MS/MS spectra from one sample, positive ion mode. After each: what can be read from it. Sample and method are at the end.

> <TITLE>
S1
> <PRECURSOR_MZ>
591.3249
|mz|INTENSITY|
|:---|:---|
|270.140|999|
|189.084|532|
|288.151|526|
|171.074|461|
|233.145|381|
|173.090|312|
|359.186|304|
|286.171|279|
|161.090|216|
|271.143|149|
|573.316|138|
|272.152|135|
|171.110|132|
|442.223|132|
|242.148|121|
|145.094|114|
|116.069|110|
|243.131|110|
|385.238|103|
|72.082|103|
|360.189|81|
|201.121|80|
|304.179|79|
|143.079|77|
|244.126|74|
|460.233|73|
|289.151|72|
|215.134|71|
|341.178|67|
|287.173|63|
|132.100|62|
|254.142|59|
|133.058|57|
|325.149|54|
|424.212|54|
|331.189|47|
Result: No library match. No formula scored well. Neutral losses: H2O to 573.316. Fragments with one fitting formula: 72.082 C4H10N+. tR 3.3 min.

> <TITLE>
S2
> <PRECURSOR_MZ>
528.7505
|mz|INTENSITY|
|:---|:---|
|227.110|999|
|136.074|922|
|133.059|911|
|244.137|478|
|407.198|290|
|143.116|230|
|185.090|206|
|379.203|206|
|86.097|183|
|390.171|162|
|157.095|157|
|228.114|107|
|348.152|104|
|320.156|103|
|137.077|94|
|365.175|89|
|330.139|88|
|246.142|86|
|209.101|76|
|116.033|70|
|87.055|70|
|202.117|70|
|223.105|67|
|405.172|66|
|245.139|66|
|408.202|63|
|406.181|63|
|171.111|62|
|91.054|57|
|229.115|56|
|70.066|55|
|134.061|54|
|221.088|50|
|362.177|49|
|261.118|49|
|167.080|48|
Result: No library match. No formula scored well. Fragments with one fitting formula: 91.054 C7H7+, 87.055 C3H7N2O+, 86.097 C5H12N+, 70.066 C4H8N+. tR 3.4 min.

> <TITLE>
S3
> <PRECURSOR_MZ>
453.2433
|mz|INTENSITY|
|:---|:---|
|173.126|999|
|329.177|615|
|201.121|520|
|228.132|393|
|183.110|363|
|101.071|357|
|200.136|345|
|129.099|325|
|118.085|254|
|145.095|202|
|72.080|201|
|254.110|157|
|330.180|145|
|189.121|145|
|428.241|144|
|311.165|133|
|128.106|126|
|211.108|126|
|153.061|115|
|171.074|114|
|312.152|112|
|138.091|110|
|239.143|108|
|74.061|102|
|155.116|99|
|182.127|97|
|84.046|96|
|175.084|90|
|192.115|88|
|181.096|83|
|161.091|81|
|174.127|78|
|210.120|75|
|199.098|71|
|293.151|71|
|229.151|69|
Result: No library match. No formula scored well. Fragments with one fitting formula: 101.071 C4H9N2O+, 72.080 C4H10N+. tR 3.4 min.

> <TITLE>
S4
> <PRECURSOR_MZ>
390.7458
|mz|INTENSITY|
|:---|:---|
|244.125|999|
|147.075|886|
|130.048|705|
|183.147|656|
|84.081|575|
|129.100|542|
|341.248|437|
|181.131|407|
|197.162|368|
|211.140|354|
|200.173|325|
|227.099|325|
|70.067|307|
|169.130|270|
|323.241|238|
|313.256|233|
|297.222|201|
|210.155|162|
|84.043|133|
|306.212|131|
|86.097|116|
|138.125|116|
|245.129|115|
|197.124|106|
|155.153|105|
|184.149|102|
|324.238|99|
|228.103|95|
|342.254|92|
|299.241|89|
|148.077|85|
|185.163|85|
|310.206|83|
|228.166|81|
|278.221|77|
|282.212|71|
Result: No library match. No formula scored well. Fragments with one fitting formula: 86.097 C5H12N+, 84.081 C5H10N+. tR 3.4 min.

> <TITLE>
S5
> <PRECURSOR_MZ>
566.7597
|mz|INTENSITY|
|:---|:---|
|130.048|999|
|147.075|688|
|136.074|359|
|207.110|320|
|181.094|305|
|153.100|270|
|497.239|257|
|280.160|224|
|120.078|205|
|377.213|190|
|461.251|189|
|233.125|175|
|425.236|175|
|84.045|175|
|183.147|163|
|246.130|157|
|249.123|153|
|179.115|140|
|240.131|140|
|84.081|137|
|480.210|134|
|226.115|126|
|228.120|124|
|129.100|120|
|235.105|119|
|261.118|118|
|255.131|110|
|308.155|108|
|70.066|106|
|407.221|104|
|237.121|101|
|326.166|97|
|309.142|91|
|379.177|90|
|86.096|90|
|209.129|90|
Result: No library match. No formula scored well. Fragments with one fitting formula: 86.096 C5H12N+, 84.081 C5H10N+, 84.045 C4H6NO+, 70.066 C4H8N+. tR 3.4 min.

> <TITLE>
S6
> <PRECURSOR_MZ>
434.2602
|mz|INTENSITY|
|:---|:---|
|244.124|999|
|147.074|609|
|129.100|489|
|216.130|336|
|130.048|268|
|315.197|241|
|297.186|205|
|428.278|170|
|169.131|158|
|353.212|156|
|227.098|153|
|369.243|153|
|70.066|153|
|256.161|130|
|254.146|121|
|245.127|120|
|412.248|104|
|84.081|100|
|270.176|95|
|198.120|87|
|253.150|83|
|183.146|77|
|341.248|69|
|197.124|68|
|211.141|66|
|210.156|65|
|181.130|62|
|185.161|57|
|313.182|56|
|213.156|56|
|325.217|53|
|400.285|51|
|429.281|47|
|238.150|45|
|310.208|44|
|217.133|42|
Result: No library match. No formula scored well. Fragments with one fitting formula: 84.081 C5H10N+, 70.066 C4H8N+. tR 3.4 min.

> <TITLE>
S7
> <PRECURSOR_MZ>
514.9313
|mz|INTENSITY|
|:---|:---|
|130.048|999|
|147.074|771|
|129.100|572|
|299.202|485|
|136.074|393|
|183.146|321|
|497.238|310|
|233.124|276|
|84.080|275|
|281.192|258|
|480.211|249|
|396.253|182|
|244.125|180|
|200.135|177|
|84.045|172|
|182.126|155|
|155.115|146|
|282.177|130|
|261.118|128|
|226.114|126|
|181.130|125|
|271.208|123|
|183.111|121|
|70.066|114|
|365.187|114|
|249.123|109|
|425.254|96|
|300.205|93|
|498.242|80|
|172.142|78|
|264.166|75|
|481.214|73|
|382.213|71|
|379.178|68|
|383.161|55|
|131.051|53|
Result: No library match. No formula scored well. Fragments with one fitting formula: 84.080 C5H10N+, 84.045 C4H6NO+, 70.066 C4H8N+. tR 3.4 min.

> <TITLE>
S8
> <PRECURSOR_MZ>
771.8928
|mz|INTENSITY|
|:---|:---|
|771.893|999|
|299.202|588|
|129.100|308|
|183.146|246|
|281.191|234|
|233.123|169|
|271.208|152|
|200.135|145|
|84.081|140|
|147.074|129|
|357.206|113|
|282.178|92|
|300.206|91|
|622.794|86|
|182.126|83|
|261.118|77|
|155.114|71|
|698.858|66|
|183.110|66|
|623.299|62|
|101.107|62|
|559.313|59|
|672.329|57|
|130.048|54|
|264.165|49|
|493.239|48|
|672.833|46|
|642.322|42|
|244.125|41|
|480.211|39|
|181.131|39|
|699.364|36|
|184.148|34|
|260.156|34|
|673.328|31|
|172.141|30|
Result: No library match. No formula scored well. Fragments with one fitting formula: 101.107 C5H13N2+, 84.081 C5H10N+. tR 3.4 min.

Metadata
Source given for the study: food metagenome
Acquired on: maXis
Study design: Food and beverage samples (tea, coffee, tomato, meat, milk and yogurt) were profiled by untargeted LC-MS/MS as part of a FoodOmics class project. The design is mainly a survey of food types, with some time-course tomato samples.
Preparation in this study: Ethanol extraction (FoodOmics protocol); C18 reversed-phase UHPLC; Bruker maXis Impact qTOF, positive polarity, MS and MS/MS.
Method: C18 reversed-phase UHPLC, maXis Impact, positive mode
Extract: ethanol
Material: yogurt
Study: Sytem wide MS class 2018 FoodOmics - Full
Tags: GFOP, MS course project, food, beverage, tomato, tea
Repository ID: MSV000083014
